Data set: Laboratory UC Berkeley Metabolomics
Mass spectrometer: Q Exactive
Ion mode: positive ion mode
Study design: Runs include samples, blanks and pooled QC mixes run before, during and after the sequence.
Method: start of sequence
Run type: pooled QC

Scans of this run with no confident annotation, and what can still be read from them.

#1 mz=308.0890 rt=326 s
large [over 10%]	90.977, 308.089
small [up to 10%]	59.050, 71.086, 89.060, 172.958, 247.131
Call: The ion is C16H15NNaO4+. This ion alone may not settle the call.

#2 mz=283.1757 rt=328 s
large [over 10%]	69.070 [C5H9+], 73.029 [C3H5O2+], 80.948, 89.060 [C4H9O2+], 90.977, 133.086 [C6H13O3+], 177.112 [C8H17O4+], 216.923, 239.149 [C10H23O6+ (loss of C2H4O)], 266.081
Call: [M+H]+ of C12H26O7; probably Hexaethylene glycol, OCCOCCOCCOCCOCCOCCO or a near isomer. Class: Organooxygen compounds. Estimated probability 0.73.
Ranked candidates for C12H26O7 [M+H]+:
  Hexaethylene glycol, OCCOCCOCCOCCOCCOCCO 0.43
  something else 0.57

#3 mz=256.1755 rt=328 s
large [over 10%]	89.060 [C4H9O2+ (*CCOCCO)], 120.987, 133.086 [C6H13O3+ (*CCOCCOCCO)], 137.096 [C9H13O+], 239.149 [C10H23O6+ (loss of NH3)], 240.153
small [up to 10%]	80.948, 95.086 [C7H11+], 121.101 [C9H13+], 134.090
Call: Likely pentaethylene glycol, OCCOCCOCCOCCOCCO (C10H22O6, [M+NH4]+). Class: Organooxygen compounds. Estimated probability 0.86.
Ranked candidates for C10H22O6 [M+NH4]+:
  pentaethylene glycol, OCCOCCOCCOCCOCCO 0.86
  something else 0.14

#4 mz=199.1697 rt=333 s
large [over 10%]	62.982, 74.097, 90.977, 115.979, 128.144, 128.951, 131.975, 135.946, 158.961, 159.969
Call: Likely formula C12H22O2 ([M+H]+, ion C12H23O2+). Much of the strong signal is not assigned to this ion.

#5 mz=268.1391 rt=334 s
large [over 10%]	73.029 [C3H5O2+], 83.086 [C6H11+], 89.060 [C4H9O2+], 90.977, 95.086 [C7H11+], 98.984, 133.086 [C6H13O3+], 158.964, 195.124 [C8H19O5+ (loss of C2H3NO2)], 226.253
Call: Best ion formula, uncertain: C10H22NO7+. Estimated probability 0.81.

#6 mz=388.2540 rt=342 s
large [over 10%]	89.060 [C4H9O2+ (*CCOCCO)], 90.977, 133.086 [C6H13O3+ (*CCOCCOCCO)], 184.890, 223.064, 225.044, 371.228 [C16H35O9+ (loss of NH3)]
small [up to 10%]	64.978, 167.056 [C5H11O6+], 177.113 [C8H17O4+ (*CCOCCOCCOCCO)]
Call: Likely Octaethylene glycol, OCCOCCOCCOCCOCCOCCOCCOCCO (C16H34O9, [M+NH4]+). Class: Organooxygen compounds. Estimated probability 0.86.
Ranked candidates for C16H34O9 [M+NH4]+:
  Octaethylene glycol, OCCOCCOCCOCCOCCOCCOCCOCCO 0.86
  something else 0.14

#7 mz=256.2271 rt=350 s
large [over 10%]	69.070 [C5H9+], 81.070 [C6H9+], 83.086 [C6H11+], 89.060, 95.086 [C7H11+], 97.101 [C7H13+], 133.086, 203.180 [C15H23+ (loss of 2 H2O + NH3)], 239.149, 240.097
Call: Best ion formula, uncertain: C15H30NO2+. Estimated probability 0.77.

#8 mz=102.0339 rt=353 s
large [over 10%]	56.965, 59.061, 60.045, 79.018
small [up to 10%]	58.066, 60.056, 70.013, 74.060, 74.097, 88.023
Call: Formula: undetermined. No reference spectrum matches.

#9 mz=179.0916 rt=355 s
large [over 10%]	73.029 [C3H5O2+], 89.060 [C4H9O2+ (loss of C3H6O3)], 111.968, 139.964
small [up to 10%]	70.942, 113.964, 116.972, 123.081, 129.979, 157.974
Call: Tentatively 2-[2-(2-hydroxyethoxy)ethoxy]ethyl formate, O=COCCOCCOCCO (C7H14O5, [M+H]+). Estimated probability 0.50.
Ranked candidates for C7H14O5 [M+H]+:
  2-[2-(2-hydroxyethoxy)ethoxy]ethyl formate, O=COCCOCCOCCO 0.50
  something else 0.50

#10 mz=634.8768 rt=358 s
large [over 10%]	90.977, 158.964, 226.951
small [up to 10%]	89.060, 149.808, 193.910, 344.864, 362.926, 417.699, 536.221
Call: Likely inorganic or metal-containing ion. Estimated probability 0.80.

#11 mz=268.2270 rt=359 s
large [over 10%]	73.029 [C3H5O2+], 81.070 [C6H9+], 83.086 [C6H11+], 90.977, 95.086 [C7H11+], 98.984, 109.101 [C8H13+], 123.117 [C9H15+], 158.964, 251.201 [C16H27O2+ (loss of NH3)]
Call: The ion is C16H30NO2+. This ion alone may not settle the call. Estimated probability 0.92.

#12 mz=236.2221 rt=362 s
large [over 10%]	55.055 [C4H7+], 57.070 [C4H9+ (*CCCC)], 73.029 [C3H5O2+], 87.044 [C4H7O2+], 89.060, 90.977, 101.096 [C6H13O+ (*CCOCCCC)], 107.070 [C4H11O3+], 145.123, 219.196 [C12H27O3+ (loss of NH3)]
Call: Likely 1-[2-(2-butoxyethoxy)ethoxy]butane, CCCCOCCOCCOCCCC (C12H26O3, [M+NH4]+). Class: Organooxygen compounds. Estimated probability 0.73.
Ranked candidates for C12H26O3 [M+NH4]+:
  1-[2-(2-butoxyethoxy)ethoxy]butane, CCCCOCCOCCOCCCC 0.73
  something else 0.27

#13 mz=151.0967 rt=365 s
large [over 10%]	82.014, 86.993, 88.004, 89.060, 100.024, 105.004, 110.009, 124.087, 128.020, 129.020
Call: The ion is C6H15O4+. Much of the strong signal is not assigned to this ion.

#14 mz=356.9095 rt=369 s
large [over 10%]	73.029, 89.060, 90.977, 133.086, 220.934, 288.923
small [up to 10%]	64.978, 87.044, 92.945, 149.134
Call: By mass alone: 133.086 C6H13O3+, 89.060 C4H9O2+, 87.044 C4H7O2+, 73.029 C3H5O2+. Formula: undetermined. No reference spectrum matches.

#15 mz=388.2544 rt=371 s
large [over 10%]	64.978, 89.060 [C4H9O2+ (*CCOCCO)], 90.977, 133.086 [C6H13O3+ (*CCOCCOCCO)], 184.889, 223.064, 225.043, 252.877, 299.061
small [up to 10%]	337.964
Call: Likely Octaethylene glycol, OCCOCCOCCOCCOCCOCCOCCOCCO (C16H34O9, [M+NH4]+). Class: Organooxygen compounds. Estimated probability 0.83.
Ranked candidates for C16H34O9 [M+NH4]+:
  Octaethylene glycol, OCCOCCOCCOCCOCCOCCOCCOCCO 0.83
  something else 0.17

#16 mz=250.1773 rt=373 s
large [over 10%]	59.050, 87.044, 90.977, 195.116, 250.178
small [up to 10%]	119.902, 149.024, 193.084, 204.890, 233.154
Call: Best ion formula, uncertain: C13H25NNaO2+. A better scan would help confirm this.

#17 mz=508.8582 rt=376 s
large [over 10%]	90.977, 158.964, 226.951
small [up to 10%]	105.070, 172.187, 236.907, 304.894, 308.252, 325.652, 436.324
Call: Likely inorganic or metal-containing ion. Estimated probability 0.80.

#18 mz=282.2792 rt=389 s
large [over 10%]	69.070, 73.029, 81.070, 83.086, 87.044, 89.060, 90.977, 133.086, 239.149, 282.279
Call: The ion is C18H36NO+. A better scan would help confirm this. Much of the strong signal is not assigned to this ion.

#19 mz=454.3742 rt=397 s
large [over 10%]	89.060 [C4H9O2+], 90.977, 105.070 [C8H9+], 133.086 [C6H13O3+], 177.113 [C8H17O4+], 283.174
small [up to 10%]	81.078, 85.101 [C6H13+], 90.063, 218.745
Call: Tentatively CCCCCCCCCCCOCCOCCOCCOCCOCCOCCO or a related isomer (C23H48O7, [M+NH4]+). Class: Organooxygen compounds. Estimated probability 0.60.
Ranked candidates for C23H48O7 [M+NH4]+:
  CCCCCCCCCCCOCCOCCOCCOCCOCCOCCO 0.60
  something else 0.40

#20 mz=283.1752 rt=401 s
large [over 10%]	73.029 [C3H5O2+], 80.948, 83.086 [C6H11+], 89.060 [C4H9O2+], 90.977, 95.086 [C7H11+], 114.961, 133.086 [C6H13O3+], 171.024, 239.149 [C10H23O6+ (loss of C2H4O)]
Call: [M+H]+ of C12H26O7; probably Hexaethylene glycol, OCCOCCOCCOCCOCCOCCO or a near isomer. Class: Organooxygen compounds. Estimated probability 0.72.
Ranked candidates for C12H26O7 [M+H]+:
  Hexaethylene glycol, OCCOCCOCCOCCOCCOCCO 0.43
  something else 0.57

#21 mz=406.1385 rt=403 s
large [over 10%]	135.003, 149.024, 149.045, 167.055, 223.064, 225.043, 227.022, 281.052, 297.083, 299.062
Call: Formula: undetermined. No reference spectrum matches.

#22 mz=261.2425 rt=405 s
large [over 10%]	57.070 [C4H9+], 59.050 [C3H7O+], 63.044 [C2H7O2+], 71.086 [C5H11+], 85.101 [C6H13+], 89.060, 90.977, 107.070 [C4H11O3+], 138.103, 244.119
Call: [M+H]+ of C15H32O3; probably 2-(2-undecoxyethoxy)ethanol, CCCCCCCCCCCOCCOCCO or a near isomer. Class: Organooxygen compounds. Estimated probability 0.71.
Ranked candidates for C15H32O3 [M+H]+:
  2-(2-undecoxyethoxy)ethanol, CCCCCCCCCCCOCCOCCO 0.71
  something else 0.29

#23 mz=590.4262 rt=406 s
large [over 10%]	57.070 [C4H9+], 71.086 [C5H11+], 87.044 [C4H7O2+], 89.060, 121.065 [C8H9O+], 133.086, 147.081 [C10H11O+], 165.091 [C10H13O2+], 247.206 [C17H27O+], 291.232 [C19H31O2+]
Call: Tentatively CCCCCCCCCc1ccc(OCCOCCOCCOCCOCCOCCOCCOCCO)cc1 or a related isomer (C31H56O9, [M+NH4]+). Class: Phenol ethers. Estimated probability 0.52.
Ranked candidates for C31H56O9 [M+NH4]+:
  CCCCCCCCCc1ccc(OCCOCCOCCOCCOCCOCCOCCOCCO)cc1 0.42
  CCCCCCC(C)(C)c1ccc(OCCOCCOCCOCCOCCOCCOCCOCCO)cc1 0.07
  CCC(C)CCC(CC)c1ccc(OCCOCCOCCOCCOCCOCCOCCOCCO)cc1 0.03
  something else 0.48

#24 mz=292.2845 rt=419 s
large [over 10%]	89.060, 107.070 [C4H11O3+], 184.889
small [up to 10%]	57.070 [C4H9+], 71.086 [C5H11+], 85.101 [C6H13+], 91.889, 108.074, 156.987, 157.049
Call: Tentatively 2-(2-dodecoxyethoxy)ethanol, CCCCCCCCCCCCOCCOCCO or a related isomer (C16H34O3, [M+NH4]+). Class: Organooxygen compounds. Estimated probability 0.69.
Ranked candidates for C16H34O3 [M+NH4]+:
  2-(2-dodecoxyethoxy)ethanol, CCCCCCCCCCCCOCCOCCO 0.69
  2-[2-(10-methylundecoxy)ethoxy]ethanol, CC(C)CCCCCCCCCOCCOCCO 0.03
  something else 0.28

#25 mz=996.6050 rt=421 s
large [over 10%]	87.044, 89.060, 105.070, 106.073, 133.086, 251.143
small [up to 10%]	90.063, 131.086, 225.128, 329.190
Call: By mass alone: 133.086 C6H13O3+, 131.086 C10H11+, 105.070 C8H9+, 89.060 C4H9O2+, 87.044 C4H7O2+. Commonly read as 133.086 (polyethylene glycol unit), 89.060 (polyethylene glycol unit), though other structures fit. Formula: undetermined. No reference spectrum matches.

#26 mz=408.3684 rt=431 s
large [over 10%]	57.070 [C4H9+], 71.086 [C5H11+], 87.044 [C4H7O2+], 89.060, 99.081 [C6H11O+], 103.039 [C4H7O3+], 133.086, 163.097 [C7H15O4+], 195.123 [C8H19O5+], 209.103
Call: Tentatively 2-[2-[2-(2-tetradecoxyethoxy)ethoxy]ethoxy]ethanol, CCCCCCCCCCCCCCOCCOCCOCCOCCO or a related isomer (C22H46O5, [M+NH4]+). Class: Organooxygen compounds. Estimated probability 0.52.
Ranked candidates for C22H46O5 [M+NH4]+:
  2-[2-[2-(2-tetradecoxyethoxy)ethoxy]ethoxy]ethanol, CCCCCCCCCCCCCCOCCOCCOCCOCCO 0.38
  something else 0.62

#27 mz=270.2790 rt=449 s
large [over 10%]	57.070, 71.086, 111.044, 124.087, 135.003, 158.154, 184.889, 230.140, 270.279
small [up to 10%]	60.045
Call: Best ion formula, uncertain: C17H36NO+.

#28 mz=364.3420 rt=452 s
large [over 10%]	89.060, 133.086, 151.097 [C6H15O4+]
small [up to 10%]	57.070, 71.086, 90.063, 90.977, 107.070 [C4H11O3+], 152.100, 158.964
Call: Tentatively 2-[2-(2-tetradecoxyethoxy)ethoxy]ethanol, CCCCCCCCCCCCCCOCCOCCOCCO or a related isomer (C20H42O4, [M+NH4]+). Class: Organooxygen compounds. Estimated probability 0.52.
Ranked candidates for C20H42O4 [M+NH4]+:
  2-[2-(2-tetradecoxyethoxy)ethoxy]ethanol, CCCCCCCCCCCCCCOCCOCCOCCO 0.52
  2-[2-(2-tetradecan-2-yloxyethoxy)ethoxy]ethanol, CCCCCCCCCCCCC(C)OCCOCCOCCO 0.05
  something else 0.43

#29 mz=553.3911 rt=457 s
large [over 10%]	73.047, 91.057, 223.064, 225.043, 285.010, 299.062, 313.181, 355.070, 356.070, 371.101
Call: Likely siloxane background ion. Estimated probability 0.95.

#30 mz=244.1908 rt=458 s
large [over 10%]	81.070 [C6H9+], 83.086 [C6H11+], 90.977, 97.101 [C7H13+], 107.967, 161.082, 162.907, 163.148 [C12H19+ (loss of CH7NO3)], 181.159 [C12H21O+ (loss of CH5NO2)], 226.180 [C13H24NO2+ (loss of H2O)]
Call: Likely formula C13H25NO3 ([M+H]+, ion C13H26NO3+). Estimated probability 0.80.

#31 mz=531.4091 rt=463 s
large [over 10%]	57.070 [C4H9+], 71.086 [C5H11+], 73.029 [C3H5O2+], 85.101 [C6H13+], 90.977, 105.001 [C3H5O2S+], 158.964, 226.952
small [up to 10%]	97.101 [C7H13+], 111.117 [C8H15+]
Call: [M+H]+ of C30H58O5S; probably CCCCCCCCCCCCOC(=O)CCSCCC(=O)OCCCCCCC(O)CCCCC or a near isomer. Class: Carboxylic acids and derivatives. Estimated probability 0.84.
Ranked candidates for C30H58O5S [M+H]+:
  Didodecyl 3,3'-sulphinylbispropionate, CCCCCCCCCCCCOC(=O)CC[S+]([O-])CCC(=O)OCCCCCCCCCCCC 0.30
  CCCCCCCCCCCCOC(=O)CCSCCC(=O)OCCCCCCC(O)CCCCC 0.05
  CCCCCCCCCCCCOC(=O)CCSCC(O)C(=O)OCCCCCCCCCCCC 0.04
  CC(C)CCCCCCCCCOC(=O)CC[S+]([O-])CCC(=O)OCCCCCCCCCC(C)C (in silico) 0.03
  CCCCCCCCCCCCOC(=O)CCSCCC(=O)OCCCCCCCCCCCCO (in silico) 0.03
  something else 0.55

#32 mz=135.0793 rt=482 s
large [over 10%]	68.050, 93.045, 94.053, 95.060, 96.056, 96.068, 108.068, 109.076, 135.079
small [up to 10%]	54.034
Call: Losses from the precursor: HCN to 108.068. By mass alone: 96.056 C4H6N3+, 95.060 C5H7N2+, 93.045 C5H5N2+, 68.050 C4H6N+. Formula: undetermined. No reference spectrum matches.

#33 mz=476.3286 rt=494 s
large [over 10%]	235.052 [C12H12O3P+], 291.114 [C16H20O3P+], 347.177 [C20H28O3P+], 348.180, 403.240 [C24H36O3P+ (loss of C4H11N)]
small [up to 10%]	57.070 [C4H9+], 236.055, 292.118, 404.243, 459.303 [C28H44O3P+ (loss of NH3)]
Call: Tentatively bis(2,4-ditert-butylphenyl) hydrogen phosphite, CC(C)(C)c1ccc(OP(O)Oc2ccc(C(C)(C)C)cc2C(C)(C)C)c(C(C)(C)C)c1 (C28H43O3P, [M+NH4]+). Class: Benzene and substituted derivatives. Estimated probability 0.59.
Ranked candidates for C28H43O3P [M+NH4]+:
  bis(2,4-ditert-butylphenyl) hydrogen phosphite, CC(C)(C)c1ccc(OP(O)Oc2ccc(C(C)(C)C)cc2C(C)(C)C)c(C(C)(C)C)c1 0.59
  something else 0.41

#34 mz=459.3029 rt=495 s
large [over 10%]	57.070 [C4H9+], 235.052 [C12H12O3P+], 291.114 [C16H20O3P+], 292.117, 347.177 [C20H28O3P+], 348.181, 403.239 [C24H36O3P+ (loss of C4H8)]
small [up to 10%]	236.055, 275.941, 404.245
Call: Likely formula C28H43O3P ([M+H]+, ion C28H44O3P+). Class: Benzene and substituted derivatives. Estimated probability 0.90.
Ranked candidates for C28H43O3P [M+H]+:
  bis(2,4-ditert-butylphenyl) hydrogen phosphite, CC(C)(C)c1ccc(OP(O)Oc2ccc(C(C)(C)C)cc2C(C)(C)C)c(C(C)(C)C)c1 0.49
  bis(3,5-ditert-butylphenyl) hydrogen phosphite, CC(C)(C)c1cc(OP(O)Oc2cc(C(C)(C)C)cc(C(C)(C)C)c2)cc(C(C)(C)C)c1 0.03
  bis(3,4-ditert-butylphenyl) hydrogen phosphite, CC(C)(C)c1ccc(OP(O)Oc2ccc(C(C)(C)C)c(C(C)(C)C)c2)cc1C(C)(C)C 0.03
  something else 0.45
